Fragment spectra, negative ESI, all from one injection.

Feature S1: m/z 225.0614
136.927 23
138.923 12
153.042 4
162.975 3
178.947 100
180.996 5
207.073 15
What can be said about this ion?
The ion is C7H13O8-. A better scan would help confirm this. Some main peaks are unassigned, so the spectrum may be mixed. The spectrum may be mixed. RT 21.4 min. CE 35.

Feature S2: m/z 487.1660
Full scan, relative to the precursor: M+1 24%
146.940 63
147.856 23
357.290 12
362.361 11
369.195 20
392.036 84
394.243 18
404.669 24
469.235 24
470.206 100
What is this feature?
Tentative composition C18H31O15-. A better scan would help confirm this. Some main peaks are unassigned, so the spectrum may be mixed. RT 21.7 min. CE 35.

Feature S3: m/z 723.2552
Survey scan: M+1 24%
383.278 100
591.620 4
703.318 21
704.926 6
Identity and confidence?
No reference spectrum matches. Candidate ion formulas, none certain: C40H39N2O11- 0.23. RT 20.8 min. CE 35.

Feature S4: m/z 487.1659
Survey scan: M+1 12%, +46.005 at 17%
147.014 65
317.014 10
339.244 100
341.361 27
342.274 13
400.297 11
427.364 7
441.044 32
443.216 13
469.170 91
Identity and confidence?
Tentative composition C18H31O15-. A better scan would help confirm this. Some main peaks are unassigned, so the spectrum may be mixed. RT 21.5 min. CE 35.

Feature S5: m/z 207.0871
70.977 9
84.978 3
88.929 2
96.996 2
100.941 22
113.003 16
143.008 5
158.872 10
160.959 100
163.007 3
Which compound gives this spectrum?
Tentative composition C8H15O6-. Possibly formed in the source. Some main peaks are unassigned, so the spectrum may be mixed. The spectrum may be mixed. RT 21.6 min. CE 35.

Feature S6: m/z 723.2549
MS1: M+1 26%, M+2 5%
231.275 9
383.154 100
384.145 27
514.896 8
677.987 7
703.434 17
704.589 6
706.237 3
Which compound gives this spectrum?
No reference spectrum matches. Candidate ion formulas, none certain: C40H39N2O11- 0.33. RT 20.9 min. CE 35.

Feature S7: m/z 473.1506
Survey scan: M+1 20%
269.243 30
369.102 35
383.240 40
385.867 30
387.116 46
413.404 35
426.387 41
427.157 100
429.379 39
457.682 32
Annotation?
Tentative composition C17H29O15-. Some main peaks are unassigned, so the spectrum may be mixed. RT 21.1 min. CE 35.

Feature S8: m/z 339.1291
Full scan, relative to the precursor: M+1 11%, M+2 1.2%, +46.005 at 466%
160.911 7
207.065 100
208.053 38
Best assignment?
Tentative composition C13H23O10-. A better scan would help confirm this. Confidence 0.69. RT 21.6 min. CE 35.
Assigned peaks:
  207.065 = C11H11O4-

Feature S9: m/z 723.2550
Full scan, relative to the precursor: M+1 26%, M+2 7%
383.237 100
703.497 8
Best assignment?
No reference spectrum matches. Candidate ion formulas, none certain: C40H39N2O11- 0.22. RT 20.9 min. CE 35.

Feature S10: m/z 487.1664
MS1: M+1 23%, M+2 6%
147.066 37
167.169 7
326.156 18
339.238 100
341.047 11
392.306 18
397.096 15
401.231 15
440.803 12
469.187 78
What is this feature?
Tentative composition C18H31O15-. Some main peaks are unassigned, so the spectrum may be mixed. RT 21.5 min. CE 35.

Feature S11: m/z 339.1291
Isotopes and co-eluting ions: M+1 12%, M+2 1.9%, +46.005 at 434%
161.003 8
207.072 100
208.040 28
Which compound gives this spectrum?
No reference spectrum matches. Candidate ion formulas, none certain: C18H19N4OS- 0.09. RT 22.3 min. CE 35.

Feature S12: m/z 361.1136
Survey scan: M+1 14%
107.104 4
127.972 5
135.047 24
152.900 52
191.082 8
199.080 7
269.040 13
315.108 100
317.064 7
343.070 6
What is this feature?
Tentative composition C15H21O10-. Confidence 0.68. RT 21.8 min. CE 35.
Assigned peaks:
  315.108 = C14H19O8- loss of CH2O2

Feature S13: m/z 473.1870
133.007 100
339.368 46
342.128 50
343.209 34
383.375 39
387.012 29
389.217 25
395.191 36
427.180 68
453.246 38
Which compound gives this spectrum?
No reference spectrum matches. Candidate ion formulas, none certain: C23H29N4O5S- 0.12. The spectrum may be mixed. RT 20.7 min. CE 35.

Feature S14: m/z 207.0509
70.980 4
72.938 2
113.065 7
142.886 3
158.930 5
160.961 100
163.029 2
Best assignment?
Tentative composition C7H11O7-. A better scan would help confirm this. Some main peaks are unassigned, so the spectrum may be mixed. The spectrum may be mixed. RT 22.5 min. CE 35.

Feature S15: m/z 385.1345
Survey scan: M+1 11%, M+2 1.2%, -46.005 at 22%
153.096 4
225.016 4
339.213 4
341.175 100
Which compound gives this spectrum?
Tentative composition C14H25O12-. Some main peaks are unassigned, so the spectrum may be mixed. RT 20.7 min. CE 35.

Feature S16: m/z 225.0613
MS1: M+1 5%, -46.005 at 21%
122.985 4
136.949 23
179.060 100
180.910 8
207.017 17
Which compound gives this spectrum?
Tentative composition C7H13O8-. Some main peaks are unassigned, so the spectrum may be mixed. RT 22.6 min. CE 35.

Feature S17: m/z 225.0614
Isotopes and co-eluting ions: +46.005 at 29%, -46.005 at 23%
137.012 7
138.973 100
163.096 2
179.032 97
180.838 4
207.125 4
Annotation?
Tentative composition C7H13O8-. Another ion of the same compound would help confirm this. Some main peaks are unassigned, so the spectrum may be mixed. RT 20.6 min. CE 35.

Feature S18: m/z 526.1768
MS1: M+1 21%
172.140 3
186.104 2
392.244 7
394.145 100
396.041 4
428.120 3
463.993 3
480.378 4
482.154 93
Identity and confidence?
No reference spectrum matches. Candidate ion formulas, none certain: C33H24N3O4- 0.41. RT 22.4 min. CE 35.

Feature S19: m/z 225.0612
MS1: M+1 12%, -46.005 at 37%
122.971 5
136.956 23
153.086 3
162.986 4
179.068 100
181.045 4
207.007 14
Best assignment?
The ion is C7H13O8-. A better scan would help confirm this. Some main peaks are unassigned, so the spectrum may be mixed. RT 22.0 min. CE 35.

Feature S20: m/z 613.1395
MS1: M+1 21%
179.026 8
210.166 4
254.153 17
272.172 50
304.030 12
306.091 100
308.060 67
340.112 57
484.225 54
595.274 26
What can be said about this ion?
Tentative composition C20H30N4O16P-. Confidence 0.61. RT 20.6 min. CE 35.
Candidates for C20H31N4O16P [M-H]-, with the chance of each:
  CMP-N-acetyl-beta-neuraminate, CC(=O)NC1C(O)CC(OP(=O)(O)OCC2OC(n3ccc(N)nc3=O)C(O)C2O)(C(=O)O)OC1C(O)C(O)CO, p=17%
  other, p=83%
Assigned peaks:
  254.153 = C10H25NO4P-

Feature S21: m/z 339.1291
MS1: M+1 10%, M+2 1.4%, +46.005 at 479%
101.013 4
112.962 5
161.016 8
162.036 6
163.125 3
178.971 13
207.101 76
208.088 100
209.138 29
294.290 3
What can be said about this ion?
Tentative composition C13H23O10-. A better scan would help confirm this. Some main peaks are unassigned, so the spectrum may be mixed. RT 21.6 min. CE 35.

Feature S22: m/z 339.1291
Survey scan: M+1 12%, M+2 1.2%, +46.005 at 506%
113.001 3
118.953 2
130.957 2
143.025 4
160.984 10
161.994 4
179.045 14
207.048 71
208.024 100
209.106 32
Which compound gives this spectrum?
Tentative composition C13H23O10-. A better scan would help confirm this. Some main peaks are unassigned, so the spectrum may be mixed. RT 21.4 min. CE 35.

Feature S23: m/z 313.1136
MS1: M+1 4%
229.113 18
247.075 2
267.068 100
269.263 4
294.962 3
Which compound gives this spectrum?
Tentative composition C11H21O10-. Another ion of the same compound would help confirm this. Some main peaks are unassigned, so the spectrum may be mixed. RT 21.2 min. CE 35.

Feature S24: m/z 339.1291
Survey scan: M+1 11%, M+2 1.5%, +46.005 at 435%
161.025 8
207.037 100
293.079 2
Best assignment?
Tentative composition C13H23O10-. A better scan would help confirm this. RT 21.8 min. CE 35.

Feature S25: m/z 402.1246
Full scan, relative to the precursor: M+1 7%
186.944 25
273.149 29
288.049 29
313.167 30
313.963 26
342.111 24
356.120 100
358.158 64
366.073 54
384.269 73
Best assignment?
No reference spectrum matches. Formula: undetermined. Precursor loses CH2O2 to 356.120. RT 22.1 min. CE 35.

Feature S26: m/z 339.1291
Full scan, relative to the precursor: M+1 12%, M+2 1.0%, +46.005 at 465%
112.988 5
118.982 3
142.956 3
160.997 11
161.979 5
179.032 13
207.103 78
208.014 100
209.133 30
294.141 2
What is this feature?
Tentative composition C13H23O10-. A better scan would help confirm this. Some main peaks are unassigned, so the spectrum may be mixed. RT 21.6 min. CE 35.

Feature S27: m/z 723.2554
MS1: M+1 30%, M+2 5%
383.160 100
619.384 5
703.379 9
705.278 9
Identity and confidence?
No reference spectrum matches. Candidate ion formulas, none certain: C40H39N2O11- 0.15. RT 20.8 min. CE 35.

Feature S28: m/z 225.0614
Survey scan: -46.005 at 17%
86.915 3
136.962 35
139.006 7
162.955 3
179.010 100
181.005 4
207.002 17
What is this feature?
The ion is C7H13O8-. A better scan would help confirm this. Some main peaks are unassigned, so the spectrum may be mixed. RT 21.4 min. CE 35.

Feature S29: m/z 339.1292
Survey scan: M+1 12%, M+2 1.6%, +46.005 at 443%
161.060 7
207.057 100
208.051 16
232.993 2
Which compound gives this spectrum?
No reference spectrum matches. Candidate ion formulas, none certain: C18H19N4OS- 0.21. RT 21.1 min. CE 35.

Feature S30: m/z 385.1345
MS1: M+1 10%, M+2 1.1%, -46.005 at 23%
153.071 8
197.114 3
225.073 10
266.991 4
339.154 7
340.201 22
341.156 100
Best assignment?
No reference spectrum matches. Candidate ion formulas, none certain: C25H22O2P- 0.11. RT 21.3 min. CE 35.

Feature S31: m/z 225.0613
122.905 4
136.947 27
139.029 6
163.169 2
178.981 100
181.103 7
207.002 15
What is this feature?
The ion is C7H13O8-. A better scan would help confirm this. Some main peaks are unassigned, so the spectrum may be mixed. The spectrum may be mixed. RT 21.9 min. CE 35.

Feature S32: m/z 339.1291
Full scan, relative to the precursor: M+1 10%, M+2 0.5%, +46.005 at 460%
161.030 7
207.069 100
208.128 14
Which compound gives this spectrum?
Tentative composition C13H23O10-. A better scan would help confirm this. Some main peaks are unassigned, so the spectrum may be mixed. RT 21.7 min. CE 35.

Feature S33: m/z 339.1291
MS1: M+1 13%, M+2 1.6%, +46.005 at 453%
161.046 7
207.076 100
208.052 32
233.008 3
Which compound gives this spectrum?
Tentative composition C13H23O10-. A better scan would help confirm this. Some main peaks are unassigned, so the spectrum may be mixed. RT 21.7 min. CE 35.

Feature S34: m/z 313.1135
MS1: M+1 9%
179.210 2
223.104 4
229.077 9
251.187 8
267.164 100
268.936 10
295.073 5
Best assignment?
Tentative composition C11H21O10-. Another ion of the same compound would help confirm this. Some main peaks are unassigned, so the spectrum may be mixed. RT 21.2 min. CE 35.

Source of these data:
Listed for the study as a whole: Petroselinum crispum, blank sample
MS platform: LTQ-FT (Thermo Fisher Scientific)
Sample: organism: Petroselinum crispum; tissue: shoot; cultivar: Paramount; treatment: cultivation shelf grown, 34S labeled
Study: LC-MS analysis of parsley
